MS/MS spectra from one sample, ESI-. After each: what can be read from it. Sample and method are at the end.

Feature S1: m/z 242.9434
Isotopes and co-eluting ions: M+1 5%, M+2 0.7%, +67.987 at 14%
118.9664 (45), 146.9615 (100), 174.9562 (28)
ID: Reads as inorganic or metal-containing ion. Confidence 0.80. Elutes at 7.7 min. Energy setting: 40.

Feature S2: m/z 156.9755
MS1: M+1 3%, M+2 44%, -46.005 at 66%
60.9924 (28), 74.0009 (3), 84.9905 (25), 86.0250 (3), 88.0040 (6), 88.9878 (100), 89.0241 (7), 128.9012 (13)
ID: Probably not a sample metabolite as such: magnesium adduct ion, MgC5H2O3Na-. Confidence 0.51. Elutes at 7.5 min. Energy setting: 40.

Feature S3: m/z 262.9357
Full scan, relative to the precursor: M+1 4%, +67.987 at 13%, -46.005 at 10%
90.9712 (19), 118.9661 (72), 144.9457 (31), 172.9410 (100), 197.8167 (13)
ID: Reads as inorganic or metal-containing ion. Confidence 0.80. Elutes at 7.6 min. Energy setting: 40.

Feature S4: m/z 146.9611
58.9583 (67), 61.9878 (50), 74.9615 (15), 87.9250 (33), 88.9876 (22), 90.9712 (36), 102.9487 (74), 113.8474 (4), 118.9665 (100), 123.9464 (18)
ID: Reads as inorganic or metal-containing ion. Confidence 0.80. The spectrum may be mixed. Elutes at 7.7 min. Energy setting: 40.

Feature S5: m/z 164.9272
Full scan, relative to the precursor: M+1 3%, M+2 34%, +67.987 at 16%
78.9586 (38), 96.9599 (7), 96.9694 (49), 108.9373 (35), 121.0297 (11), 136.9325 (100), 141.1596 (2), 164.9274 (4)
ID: Reads as inorganic or metal-containing ion. Confidence 0.80. Elutes at 7.7 min. Energy setting: 40.

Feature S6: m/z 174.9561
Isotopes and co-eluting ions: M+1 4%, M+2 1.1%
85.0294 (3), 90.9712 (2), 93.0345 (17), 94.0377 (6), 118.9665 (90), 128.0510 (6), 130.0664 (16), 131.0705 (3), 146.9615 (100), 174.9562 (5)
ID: Reads as inorganic or metal-containing ion. Confidence 0.80. Elutes at 7.6 min. Energy setting: 40.

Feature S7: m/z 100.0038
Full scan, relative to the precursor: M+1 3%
72.9927 (100, C2HO3- (loss of HCN)), 100.0040 (24, C3H2NO3- (precursor))
ID: C3H2NO3-; most likely C3H3NO3 as [M-H]-. No structure assigned. A better scan would help confirm this. Confidence 0.72. Elutes at 7.5 min. Energy setting: 40.
Ranked candidates for C3H3NO3 [M-H]-: 4-hydroxy-2H-1,2-oxazol-5-one, O=c1o[nH]cc1O, p=0.08; 2-cyano-2-hydroxyacetic acid, N#CC(O)C(=O)O (in silico), p=0.05; 1,3-oxazole-4,5-diol, Oc1ncoc1O, p=0.03; other, p=0.84

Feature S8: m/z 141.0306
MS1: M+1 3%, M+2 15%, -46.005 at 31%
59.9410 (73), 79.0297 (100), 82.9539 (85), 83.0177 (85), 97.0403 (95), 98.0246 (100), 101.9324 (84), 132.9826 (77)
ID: Composition C5H5N2O3-; not identified further. Much of the strong signal is not assigned to this ion. Elutes at 7.7 min. Energy setting: 40.

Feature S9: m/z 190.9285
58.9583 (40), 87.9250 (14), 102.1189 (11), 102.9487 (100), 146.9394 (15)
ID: Reads as inorganic or metal-containing ion. Confidence 0.80. Elutes at 7.6 min. Energy setting: 40.

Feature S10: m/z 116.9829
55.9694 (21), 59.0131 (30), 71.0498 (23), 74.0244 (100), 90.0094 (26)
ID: Tentative composition C3HO5-. Much of the strong signal is not assigned to this ion. Elutes at 7.6 min. Energy setting: 40.

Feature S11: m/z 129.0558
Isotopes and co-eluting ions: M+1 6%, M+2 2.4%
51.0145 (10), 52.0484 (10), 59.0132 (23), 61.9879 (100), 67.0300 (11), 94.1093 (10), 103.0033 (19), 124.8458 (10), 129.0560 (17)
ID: Tentative composition C6H9O3-. Much of the strong signal is not assigned to this ion. Elutes at 7.6 min. Energy setting: 40.

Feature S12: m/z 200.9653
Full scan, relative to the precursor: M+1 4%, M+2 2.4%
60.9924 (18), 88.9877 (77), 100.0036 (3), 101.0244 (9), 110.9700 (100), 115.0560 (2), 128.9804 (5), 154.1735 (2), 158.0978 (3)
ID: Reads as inorganic or metal-containing ion. Confidence 0.80. Elutes at 7.4 min. Energy setting: 40.

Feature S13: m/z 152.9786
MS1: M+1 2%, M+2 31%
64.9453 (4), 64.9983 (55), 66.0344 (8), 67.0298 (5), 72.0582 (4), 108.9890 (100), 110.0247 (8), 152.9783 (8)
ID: Reads as inorganic or metal-containing ion. A better scan would help confirm this. Confidence 0.75. Elutes at 7.5 min. Energy setting: 40.

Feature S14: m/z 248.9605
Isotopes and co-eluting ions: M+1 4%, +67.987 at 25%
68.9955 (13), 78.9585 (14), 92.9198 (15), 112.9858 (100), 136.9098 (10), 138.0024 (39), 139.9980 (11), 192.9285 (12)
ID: Reads as inorganic or metal-containing ion. A better scan would help confirm this. Confidence 0.78. Elutes at 7.5 min. Energy setting: 40.

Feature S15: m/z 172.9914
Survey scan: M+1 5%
79.9570 (11), 93.0345 (100, C6H5O- (*Oc1ccccc1)), 128.8778 (2), 172.9915 (30, C6H5O4S- (precursor))
ID: Likely Phenylsulfate, O=S(=O)(O)Oc1ccccc1 (C6H6O4S, [M-H]-). Confidence 0.80. Elutes at 7.5 min. Energy setting: 40.
Ranked candidates for C6H6O4S [M-H]-: Phenylsulfate, O=S(=O)(O)Oc1ccccc1, p=0.80; O-phenolsulfonic acid, O=S(=O)(O)c1ccccc1O, p=0.03; other, p=0.17

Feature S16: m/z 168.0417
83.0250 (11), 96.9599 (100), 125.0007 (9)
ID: Tentative composition C6H6N3O3-. Another ion of the same compound would help confirm this. Much of the strong signal is not assigned to this ion. The spectrum may be mixed. Elutes at 7.5 min. Energy setting: 40.

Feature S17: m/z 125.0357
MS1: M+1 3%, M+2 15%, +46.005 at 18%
50.9934 (58), 65.9979 (73, C3NO- (loss of C2H5NO)), 83.0246 (72, C3H3N2O- (loss of C2H2O)), 98.0244 (100, C4H4NO2- (loss of HCN))
ID: C5H5N2O2-; most likely C5H6N2O2 as [M-H]-. No structure assigned. Confidence 0.89. Elutes at 7.6 min. Energy setting: 40.
Ranked candidates for C5H6N2O2 [M-H]-: 4-hydroxyimino-1H-pyridin-2-one, O=C1CC(=NO)C=CN1, p=0.26; 2-amino-4H-1,4-oxazine-3-carbaldehyde, NC1=C(C=O)NC=CO1, p=0.03; other, p=0.71

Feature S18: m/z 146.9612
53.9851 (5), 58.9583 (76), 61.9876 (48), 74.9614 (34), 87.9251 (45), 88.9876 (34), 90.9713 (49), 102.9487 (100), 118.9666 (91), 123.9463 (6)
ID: Reads as inorganic or metal-containing ion. Confidence 0.80. The spectrum may be mixed. Elutes at 7.5 min. Energy setting: 40.

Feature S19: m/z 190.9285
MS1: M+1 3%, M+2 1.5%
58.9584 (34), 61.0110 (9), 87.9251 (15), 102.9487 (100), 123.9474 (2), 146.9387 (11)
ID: Reads as inorganic or metal-containing ion. Confidence 0.80. Elutes at 7.4 min. Energy setting: 40.

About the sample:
Organism or sample type: Canis lupus familiaris
Acquired on: Thermo Q Exactive Orbitrap
Run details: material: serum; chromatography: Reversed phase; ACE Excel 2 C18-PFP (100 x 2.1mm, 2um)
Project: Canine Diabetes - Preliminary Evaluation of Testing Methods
